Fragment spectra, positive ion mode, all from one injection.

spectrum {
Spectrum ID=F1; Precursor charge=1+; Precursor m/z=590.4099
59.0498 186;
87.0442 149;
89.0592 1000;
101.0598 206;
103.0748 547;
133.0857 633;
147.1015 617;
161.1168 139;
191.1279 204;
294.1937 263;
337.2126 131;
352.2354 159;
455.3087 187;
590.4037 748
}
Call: By mass alone: 161.1168 C8H17O3+, 147.1015 C7H15O3+, 133.0857 C6H13O3+, 103.0748 C5H11O2+, 101.0598 C5H9O2+, 89.0592 C4H9O2+, 87.0442 C4H7O2+. tR 343 s.

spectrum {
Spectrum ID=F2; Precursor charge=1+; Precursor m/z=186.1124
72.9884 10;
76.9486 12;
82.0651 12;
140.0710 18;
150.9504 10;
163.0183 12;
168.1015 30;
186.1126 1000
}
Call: [M+H]+ of C9H15NO3; best candidate, uncertain: Ecgonine, CN1C2CCC1C(C(=O)O)C(O)C2. tR 78 s.
Possible structures for C9H15NO3 [M+H]+ (probability): Ecgonine, CN1C2CCC1C(C(=O)O)C(O)C2 0.66; none of these 0.34
Peak assignments: m/z 82.0651 C5H8N+ (C4H8O3 lost); m/z 140.0710 C7H10NO2+ (C2H6O lost); m/z 168.1015 C9H14NO2+ (H2O lost); m/z 186.1126 C9H16NO3+ precursor

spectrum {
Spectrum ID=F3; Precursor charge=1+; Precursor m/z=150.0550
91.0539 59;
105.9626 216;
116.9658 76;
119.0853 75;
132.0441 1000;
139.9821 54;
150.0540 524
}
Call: Tentative formulas, best first: C8H8NO2+, score 0.92. Under C8H8NO2+: main product ions: 132.0441 C8H6NO+, 91.0539 C7H7+. Losses from the precursor: H2O to 132.0441. tR 90 s.

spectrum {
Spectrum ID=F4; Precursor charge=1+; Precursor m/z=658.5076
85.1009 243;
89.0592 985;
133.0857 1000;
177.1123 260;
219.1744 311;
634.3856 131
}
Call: Ion C33H72NO11+, likely [M+NH4]+ of C33H68O11; structure open. tR 671 s.
Possible structures for C33H68O11 [M+NH4]+ (probability): C13-Alcohol-10-ethoxylate, CCCCCCCCCCCCCOCCOCCOCCOCCOCCOCCOCCOCCOCCOCCO 0.22; CCCCCCCCCCCC(C)OCCOCCOCCOCCOCCOCCOCCOCCOCCOCCO 0.20; CC(C)CCCCCCCCCCOCCOCCOCCOCCOCCOCCOCCOCCOCCOCCO 0.05; none of these 0.53
Peak assignments: m/z 85.1009 C6H13+; m/z 89.0592 C4H9O2+; m/z 133.0857 C6H13O3+; m/z 177.1123 C8H17O4+; m/z 219.1744 C15H23O+

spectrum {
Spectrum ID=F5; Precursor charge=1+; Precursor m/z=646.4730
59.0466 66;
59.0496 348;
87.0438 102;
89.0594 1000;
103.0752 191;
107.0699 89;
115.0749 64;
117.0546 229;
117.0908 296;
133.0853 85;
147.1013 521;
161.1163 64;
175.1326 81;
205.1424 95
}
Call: Ion C31H68NO12+, likely [M+NH4]+ of C31H64O12; structure open. tR 472 s.
Possible structures for C31H64O12 [M+NH4]+ (probability): CC(CO)OCC(C)OCC(C)OCC(C)OCC(C)OCC(C)OCC(C)OCC(C)OCC(C)OCCOCCO (in silico) 0.13; COCC(O)COC(C)COC(C)COC(C)COC(C)COC(C)COC(C)COC(C)COC(C)COC(C)CO 0.06; CC(O)COC(C)COC(C)COC(C)COC(C)COC(C)COC(C)COC(C)COC(C)COCCOCCO (in silico) 0.03; none of these 0.78
Peak assignments: m/z 59.0496 C3H7O+; m/z 87.0438 C4H7O2+; m/z 89.0594 C4H9O2+; m/z 103.0752 C5H11O2+; m/z 107.0699 C4H11O3+; m/z 115.0749 C6H11O2+; m/z 117.0546 C5H9O3+; m/z 117.0908 C6H13O2+; m/z 133.0853 C6H13O3+; m/z 147.1013 C7H15O3+; m/z 161.1163 C8H17O3+; m/z 175.1326 C9H19O3+; m/z 205.1424 C10H21O4+

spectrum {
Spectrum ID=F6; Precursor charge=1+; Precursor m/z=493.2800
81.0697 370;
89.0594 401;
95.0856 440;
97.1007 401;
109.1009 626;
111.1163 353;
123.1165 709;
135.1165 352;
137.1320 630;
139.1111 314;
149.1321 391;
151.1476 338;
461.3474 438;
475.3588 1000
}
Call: By mass alone: 151.1476 C11H19+, 149.1321 C11H17+, 139.1111 C9H15O+, 137.1320 C10H17+, 135.1165 C10H15+, 123.1165 C9H15+, 111.1163 C8H15+, 109.1009 C8H13+, 97.1007 C7H13+, 95.0856 C7H11+, 89.0594 C4H9O2+, 81.0697 C6H9+. tR 673 s.

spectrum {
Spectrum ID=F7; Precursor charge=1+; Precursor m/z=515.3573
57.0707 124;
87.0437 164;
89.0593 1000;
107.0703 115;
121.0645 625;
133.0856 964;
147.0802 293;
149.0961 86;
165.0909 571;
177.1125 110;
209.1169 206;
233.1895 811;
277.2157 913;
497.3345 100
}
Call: [M+H]+ of C28H50O8; best candidate, uncertain: CC(C)(C)CC(C)(C)c1ccc(OCCOCCOCCOCCOCCOCCOCCO)cc1. Class: Benzene and substituted derivatives. tR 573 s.
Possible structures for C28H50O8 [M+H]+ (probability): CC(C)(C)CC(C)(C)c1ccc(OCCOCCOCCOCCOCCOCCOCCO)cc1 0.70; none of these 0.30
Peak assignments: m/z 57.0707 C4H9+; m/z 87.0437 C4H7O2+; m/z 107.0703 C4H11O3+; m/z 121.0645 C8H9O+; m/z 147.0802 C10H11O+; m/z 149.0961 C10H13O+; m/z 165.0909 C10H13O2+; m/z 209.1169 C12H17O3+; m/z 233.1895 C16H25O+; m/z 277.2157 C18H29O2+

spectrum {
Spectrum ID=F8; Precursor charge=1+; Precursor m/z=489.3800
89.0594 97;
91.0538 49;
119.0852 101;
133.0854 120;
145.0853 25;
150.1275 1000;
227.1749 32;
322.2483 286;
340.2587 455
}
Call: Tentative formulas, best first: C28H49N4O3+, score 0.57. Top candidate: [M+H]+ of C28H48N4O3. Under C28H49N4O3+: assigned ions: 340.2587 C18H34N3O3+, 322.2483 C18H32N3O2+, 150.1275 C10H16N+, 119.0852 C9H11+, 91.0538 C7H7+. tR 199 s.

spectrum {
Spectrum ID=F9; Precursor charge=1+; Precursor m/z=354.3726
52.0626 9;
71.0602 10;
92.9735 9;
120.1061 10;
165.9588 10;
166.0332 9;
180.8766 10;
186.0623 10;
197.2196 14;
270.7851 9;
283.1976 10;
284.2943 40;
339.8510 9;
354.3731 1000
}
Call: Ion formula probably C23H48NO+. tR 708 s.

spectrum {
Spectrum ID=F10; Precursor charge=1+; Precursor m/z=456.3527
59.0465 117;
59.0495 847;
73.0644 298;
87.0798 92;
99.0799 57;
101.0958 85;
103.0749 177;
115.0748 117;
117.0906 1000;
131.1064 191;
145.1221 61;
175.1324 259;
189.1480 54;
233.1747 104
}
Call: Ion formula probably C22H50NO8+. The call may need more than this one scan. tR 461 s.
Peak assignments: m/z 59.0495 C3H7O+; m/z 73.0644 C4H9O+; m/z 87.0798 C5H11O+; m/z 99.0799 C6H11O+; m/z 101.0958 C6H13O+; m/z 103.0749 C5H11O2+; m/z 115.0748 C6H11O2+; m/z 117.0906 C6H13O2+; m/z 131.1064 C7H15O2+; m/z 145.1221 C8H17O2+; m/z 175.1324 C9H19O3+; m/z 189.1480 C10H21O3+; m/z 233.1747 C12H25O4+

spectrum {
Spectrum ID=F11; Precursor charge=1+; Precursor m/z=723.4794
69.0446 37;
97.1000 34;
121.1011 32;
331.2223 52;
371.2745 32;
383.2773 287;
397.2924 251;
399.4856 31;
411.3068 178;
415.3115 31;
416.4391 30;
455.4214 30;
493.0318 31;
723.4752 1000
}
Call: Ion formula probably C42H68NaO8+. tR 719 s.
Peak assignments: m/z 97.1000 C7H13+; m/z 121.1011 C9H13+; m/z 331.2223 C19H32NaO3+; m/z 371.2745 C19H40NaO5+; m/z 411.3068 C22H44NaO5+; m/z 455.4214 C30H56NaO+; m/z 723.4752 C42H68NaO8+ precursor

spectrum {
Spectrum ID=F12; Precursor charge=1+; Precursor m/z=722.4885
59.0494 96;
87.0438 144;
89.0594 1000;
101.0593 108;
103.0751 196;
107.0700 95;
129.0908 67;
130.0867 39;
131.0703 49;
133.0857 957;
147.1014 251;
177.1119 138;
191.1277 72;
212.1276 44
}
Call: By mass alone: 147.1014 C7H15O3+, 133.0857 C6H13O3+, 129.0908 C7H13O2+, 107.0700 C4H11O3+, 103.0751 C5H11O2+, 101.0593 C5H9O2+, 89.0594 C4H9O2+, 87.0438 C4H7O2+, 59.0494 C3H7O+. tR 360 s.

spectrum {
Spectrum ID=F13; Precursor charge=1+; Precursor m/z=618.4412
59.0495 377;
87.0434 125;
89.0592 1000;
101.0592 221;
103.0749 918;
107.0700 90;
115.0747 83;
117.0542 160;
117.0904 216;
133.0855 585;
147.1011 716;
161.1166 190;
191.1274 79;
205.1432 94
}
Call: Ion C29H64NO12+, likely [M+NH4]+ of C29H60O12; structure open. tR 403 s.
Possible structures for C29H60O12 [M+NH4]+ (probability): CCCCCCOCCOCCOCCOCCOCCOCCOCCOCCOCCOCCOCCOC 0.44; none of these 0.56
Peak assignments: m/z 59.0495 C3H7O+; m/z 87.0434 C4H7O2+; m/z 89.0592 C4H9O2+; m/z 101.0592 C5H9O2+; m/z 103.0749 C5H11O2+; m/z 107.0700 C4H11O3+; m/z 115.0747 C6H11O2+; m/z 117.0542 C5H9O3+; m/z 117.0904 C6H13O2+; m/z 133.0855 C6H13O3+; m/z 147.1011 C7H15O3+; m/z 161.1166 C8H17O3+; m/z 191.1274 C9H19O4+; m/z 205.1432 C10H21O4+

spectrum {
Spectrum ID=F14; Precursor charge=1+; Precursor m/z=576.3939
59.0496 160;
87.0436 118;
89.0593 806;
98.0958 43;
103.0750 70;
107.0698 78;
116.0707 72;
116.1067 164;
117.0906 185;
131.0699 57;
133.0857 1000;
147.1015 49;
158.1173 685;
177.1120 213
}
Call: Ion formula probably C26H58NO12+. Class: Organooxygen compounds. This scan alone may not settle the call. tR 326 s.
Peak assignments: m/z 59.0496 C3H7O+; m/z 87.0436 C4H7O2+; m/z 89.0593 C4H9O2+; m/z 103.0750 C5H11O2+; m/z 107.0698 C4H11O3+; m/z 117.0906 C6H13O2+; m/z 131.0699 C6H11O3+; m/z 133.0857 C6H13O3+; m/z 147.1015 C7H15O3+; m/z 158.1173 C8H16NO2+; m/z 177.1120 C8H17O4+

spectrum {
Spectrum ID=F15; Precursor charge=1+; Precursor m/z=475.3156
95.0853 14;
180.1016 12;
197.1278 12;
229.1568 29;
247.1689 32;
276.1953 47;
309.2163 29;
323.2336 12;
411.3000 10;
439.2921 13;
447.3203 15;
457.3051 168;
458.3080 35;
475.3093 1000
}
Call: Losses from the precursor: H2O to 457.3051. By mass alone: 95.0853 C7H11+. tR 440 s.

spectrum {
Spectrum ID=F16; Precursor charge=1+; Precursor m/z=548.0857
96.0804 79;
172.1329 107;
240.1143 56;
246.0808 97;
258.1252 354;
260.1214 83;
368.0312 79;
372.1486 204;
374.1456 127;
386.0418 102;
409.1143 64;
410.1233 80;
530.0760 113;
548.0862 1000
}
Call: By mass alone: 172.1329 C9H18NO2+, 96.0804 C6H10N+. tR 504 s.

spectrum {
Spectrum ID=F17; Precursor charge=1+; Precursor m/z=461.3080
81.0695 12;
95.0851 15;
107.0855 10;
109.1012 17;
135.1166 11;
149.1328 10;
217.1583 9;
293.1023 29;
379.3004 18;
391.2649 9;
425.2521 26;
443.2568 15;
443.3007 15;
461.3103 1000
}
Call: By mass alone: 135.1166 C10H15+, 109.1012 C8H13+, 107.0855 C8H11+, 95.0851 C7H11+, 81.0695 C6H9+. tR 489 s.

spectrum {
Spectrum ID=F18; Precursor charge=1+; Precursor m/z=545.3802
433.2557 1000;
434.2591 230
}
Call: Ion C28H58KO7+, likely [M+K]+ of C28H58O7; structure open. This ion alone may not settle the call. tR 681 s.
Peak assignments: m/z 433.2557 C20H42KO7+ (C8H16 lost)

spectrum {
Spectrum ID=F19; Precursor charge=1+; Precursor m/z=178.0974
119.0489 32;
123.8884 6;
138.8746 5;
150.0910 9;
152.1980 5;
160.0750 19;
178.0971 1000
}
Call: Ion C9H12N3O+, likely [M+H]+ of C9H11N3O; structure open. tR 81 s.

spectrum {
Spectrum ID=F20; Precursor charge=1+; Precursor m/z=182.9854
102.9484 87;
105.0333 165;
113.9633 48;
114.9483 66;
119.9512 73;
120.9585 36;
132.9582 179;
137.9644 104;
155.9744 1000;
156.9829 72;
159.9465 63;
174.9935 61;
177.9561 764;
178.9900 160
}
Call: Reads as inorganic or metal-containing ion. tR 914 s.

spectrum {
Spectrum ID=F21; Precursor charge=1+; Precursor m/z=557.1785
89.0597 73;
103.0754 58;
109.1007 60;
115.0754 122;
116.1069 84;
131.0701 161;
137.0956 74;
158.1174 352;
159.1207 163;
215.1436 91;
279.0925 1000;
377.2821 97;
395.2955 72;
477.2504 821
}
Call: The ion at 279.0925 would be the monomer if this is a proton-bound dimer. By mass alone: 158.1174 C8H16NO2+, 137.0956 C9H13O+, 131.0701 C6H11O3+, 116.1069 C6H14NO+, 115.0754 C6H11O2+, 109.1007 C8H13+, 103.0754 C5H11O2+, 89.0597 C4H9O2+. tR 442 s.

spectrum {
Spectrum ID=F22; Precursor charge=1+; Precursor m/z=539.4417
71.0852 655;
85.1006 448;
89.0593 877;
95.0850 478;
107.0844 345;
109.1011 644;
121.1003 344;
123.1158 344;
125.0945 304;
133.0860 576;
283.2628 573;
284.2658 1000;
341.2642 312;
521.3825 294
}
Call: By mass alone: 133.0860 C6H13O3+, 121.1003 C9H13+, 109.1011 C8H13+, 95.0850 C7H11+, 89.0593 C4H9O2+, 85.1006 C6H13+, 71.0852 C5H11+. tR 648 s.

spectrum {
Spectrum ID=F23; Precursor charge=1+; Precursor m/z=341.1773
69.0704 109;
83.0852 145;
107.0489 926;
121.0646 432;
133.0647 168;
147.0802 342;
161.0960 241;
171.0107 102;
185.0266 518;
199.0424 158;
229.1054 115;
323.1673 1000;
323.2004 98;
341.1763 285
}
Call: Ion formula probably C18H29O4S+. tR 454 s.
Peak assignments: m/z 69.0704 C5H9+; m/z 83.0852 C6H11+; m/z 107.0489 C7H7O+; m/z 121.0646 C8H9O+; m/z 133.0647 C9H9O+; m/z 147.0802 C10H11O+ (C8H18O3S lost); m/z 161.0960 C11H13O+ (C7H16O3S lost); m/z 171.0107 C7H7O3S+ (C11H22O lost); m/z 185.0266 C8H9O3S+ (C10H20O lost); m/z 199.0424 C9H11O3S+ (C9H18O lost); m/z 323.1673 C18H27O3S+ (H2O lost); m/z 341.1763 C18H29O4S+ precursor

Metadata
Source given for the study: environmental samples
Mass spectrometer: LTQ Orbitrap Elite
Run details: material: sea spray aerosol on filter
Data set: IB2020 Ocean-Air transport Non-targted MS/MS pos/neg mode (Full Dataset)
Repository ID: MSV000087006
